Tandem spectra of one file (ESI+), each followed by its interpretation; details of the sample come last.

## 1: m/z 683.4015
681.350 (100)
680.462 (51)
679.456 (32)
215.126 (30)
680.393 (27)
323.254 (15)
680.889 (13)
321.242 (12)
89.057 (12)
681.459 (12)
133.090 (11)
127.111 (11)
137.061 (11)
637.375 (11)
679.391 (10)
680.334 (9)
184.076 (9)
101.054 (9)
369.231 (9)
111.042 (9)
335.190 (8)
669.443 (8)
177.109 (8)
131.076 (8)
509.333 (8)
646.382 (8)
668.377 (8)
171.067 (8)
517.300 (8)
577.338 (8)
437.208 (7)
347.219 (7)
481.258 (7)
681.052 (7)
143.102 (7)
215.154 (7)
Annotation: Tentative composition C36H59O12+. Another ion of the same compound would help confirm this. Some main peaks are unassigned, so the spectrum may be mixed. It comes off at 5.1 min.

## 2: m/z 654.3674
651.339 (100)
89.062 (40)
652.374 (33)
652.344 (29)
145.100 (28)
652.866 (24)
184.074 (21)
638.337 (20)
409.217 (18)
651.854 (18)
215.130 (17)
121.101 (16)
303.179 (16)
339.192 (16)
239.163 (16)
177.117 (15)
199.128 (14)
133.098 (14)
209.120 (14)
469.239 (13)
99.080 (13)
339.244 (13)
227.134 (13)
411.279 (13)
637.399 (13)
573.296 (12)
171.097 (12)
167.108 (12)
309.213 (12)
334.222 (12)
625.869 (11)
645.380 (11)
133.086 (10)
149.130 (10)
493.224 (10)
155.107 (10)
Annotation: By mass alone: 145.100 C11H13+, 121.101 C9H13+, 99.080 C6H11O+. No confident formula. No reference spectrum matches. It comes off at 5.2 min.

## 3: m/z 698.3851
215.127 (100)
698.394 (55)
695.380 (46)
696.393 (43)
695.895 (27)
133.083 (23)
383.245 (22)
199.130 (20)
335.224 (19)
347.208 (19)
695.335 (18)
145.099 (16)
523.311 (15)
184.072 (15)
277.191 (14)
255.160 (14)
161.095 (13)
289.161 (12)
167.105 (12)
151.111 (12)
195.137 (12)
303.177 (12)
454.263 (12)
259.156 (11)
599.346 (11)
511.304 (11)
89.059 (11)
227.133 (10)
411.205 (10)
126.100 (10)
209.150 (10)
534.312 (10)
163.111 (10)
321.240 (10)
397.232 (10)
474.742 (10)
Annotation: By mass alone: 151.111 C10H15O+, 89.059 C4H9O2+. No confident formula. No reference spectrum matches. It comes off at 5.2 min.

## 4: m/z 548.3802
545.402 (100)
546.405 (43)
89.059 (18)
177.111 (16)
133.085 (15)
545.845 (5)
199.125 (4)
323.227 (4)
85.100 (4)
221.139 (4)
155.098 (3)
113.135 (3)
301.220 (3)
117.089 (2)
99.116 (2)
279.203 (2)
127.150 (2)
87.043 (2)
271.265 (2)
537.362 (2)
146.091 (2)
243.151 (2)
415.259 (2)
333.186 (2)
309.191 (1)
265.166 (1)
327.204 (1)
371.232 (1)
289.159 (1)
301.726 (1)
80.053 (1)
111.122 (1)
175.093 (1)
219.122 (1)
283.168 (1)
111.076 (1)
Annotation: By mass alone: 133.085 C6H13O3+, 89.059 C4H9O2+. Commonly read as 133.085 (polyethylene glycol unit), 89.059 (polyethylene glycol unit), though other structures fit. No confident formula. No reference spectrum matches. It comes off at 6.7 min.

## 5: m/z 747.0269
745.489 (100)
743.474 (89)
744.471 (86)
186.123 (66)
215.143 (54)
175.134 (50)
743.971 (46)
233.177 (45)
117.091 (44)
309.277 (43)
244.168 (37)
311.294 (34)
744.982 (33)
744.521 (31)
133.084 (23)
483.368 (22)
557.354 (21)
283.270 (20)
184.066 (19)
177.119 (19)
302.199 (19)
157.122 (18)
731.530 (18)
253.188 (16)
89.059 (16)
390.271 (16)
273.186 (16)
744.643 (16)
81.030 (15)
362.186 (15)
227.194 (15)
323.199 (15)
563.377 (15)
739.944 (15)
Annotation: By mass alone: 117.091 C6H13O2+, 89.059 C4H9O2+. Commonly read as 89.059 (polyethylene glycol unit), though other structures fit. No confident formula. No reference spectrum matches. It comes off at 8.1 min.

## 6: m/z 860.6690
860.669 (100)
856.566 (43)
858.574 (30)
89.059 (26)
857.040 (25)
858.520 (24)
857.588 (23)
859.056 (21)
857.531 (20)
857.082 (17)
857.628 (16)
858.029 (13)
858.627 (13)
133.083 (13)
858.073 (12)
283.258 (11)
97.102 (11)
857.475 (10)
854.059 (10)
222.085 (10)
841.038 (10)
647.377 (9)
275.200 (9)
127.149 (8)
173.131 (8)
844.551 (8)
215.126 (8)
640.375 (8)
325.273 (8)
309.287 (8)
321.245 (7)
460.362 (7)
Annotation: By mass alone: 173.131 C13H17+, 89.059 C4H9O2+. Commonly read as 89.059 (polyethylene glycol unit), though other structures fit. No confident formula. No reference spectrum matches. It comes off at 8.2 min.

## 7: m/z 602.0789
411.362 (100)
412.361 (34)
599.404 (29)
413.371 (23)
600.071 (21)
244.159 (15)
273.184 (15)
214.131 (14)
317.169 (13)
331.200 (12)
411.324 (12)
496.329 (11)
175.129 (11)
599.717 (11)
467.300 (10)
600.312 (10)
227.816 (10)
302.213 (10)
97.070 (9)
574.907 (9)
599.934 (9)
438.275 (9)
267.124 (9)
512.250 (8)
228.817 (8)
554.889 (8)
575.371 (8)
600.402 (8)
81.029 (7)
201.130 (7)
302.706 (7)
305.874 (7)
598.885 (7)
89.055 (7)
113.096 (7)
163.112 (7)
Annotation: By mass alone: 163.112 C11H15O+, 113.096 C7H13O+. No confident formula. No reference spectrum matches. It comes off at 9.0 min.

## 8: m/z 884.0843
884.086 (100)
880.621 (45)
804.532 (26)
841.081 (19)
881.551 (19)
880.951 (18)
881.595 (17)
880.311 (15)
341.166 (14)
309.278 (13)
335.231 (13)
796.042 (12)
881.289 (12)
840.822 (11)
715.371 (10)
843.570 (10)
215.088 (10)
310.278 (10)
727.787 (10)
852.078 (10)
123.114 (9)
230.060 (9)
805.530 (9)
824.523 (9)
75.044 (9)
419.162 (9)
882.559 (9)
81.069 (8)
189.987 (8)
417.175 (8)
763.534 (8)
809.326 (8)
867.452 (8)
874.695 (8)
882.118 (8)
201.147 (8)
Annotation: By mass alone: 81.069 C6H9+, 75.044 C3H7O2+. No confident formula. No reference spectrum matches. It comes off at 9.9 min.
